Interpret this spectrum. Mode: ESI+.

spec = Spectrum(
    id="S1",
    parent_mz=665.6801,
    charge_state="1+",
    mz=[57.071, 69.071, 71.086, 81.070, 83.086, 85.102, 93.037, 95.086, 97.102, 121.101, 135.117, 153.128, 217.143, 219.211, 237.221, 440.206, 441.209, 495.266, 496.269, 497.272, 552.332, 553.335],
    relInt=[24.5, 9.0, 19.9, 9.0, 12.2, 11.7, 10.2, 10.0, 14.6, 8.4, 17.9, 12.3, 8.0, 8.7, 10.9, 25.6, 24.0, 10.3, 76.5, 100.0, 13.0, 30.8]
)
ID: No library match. Formula: undetermined. Fragments with one fitting formula: 153.128 C10H17O+, 135.117 C10H15+, 121.101 C9H13+, 97.102 C7H13+, 95.086 C7H11+, 85.102 C6H13+, 83.086 C6H11+, 81.070 C6H9+, 69.071 C5H9+. RT = 1640 s

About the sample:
Source given for the study: Bathymodiolus antarcticus|1684310
Instrument: Q Exactive
Preparation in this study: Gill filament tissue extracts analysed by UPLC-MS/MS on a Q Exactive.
Study design: Spatial metabolomics of deep-sea mussel gill tissue hosting intracellular symbiotic bacteria. The UPLC-MS/MS assay profiles gill filament extracts from several Bathymodiolus and related mussel species, alongside blanks.
Run details: material: gill filament
Data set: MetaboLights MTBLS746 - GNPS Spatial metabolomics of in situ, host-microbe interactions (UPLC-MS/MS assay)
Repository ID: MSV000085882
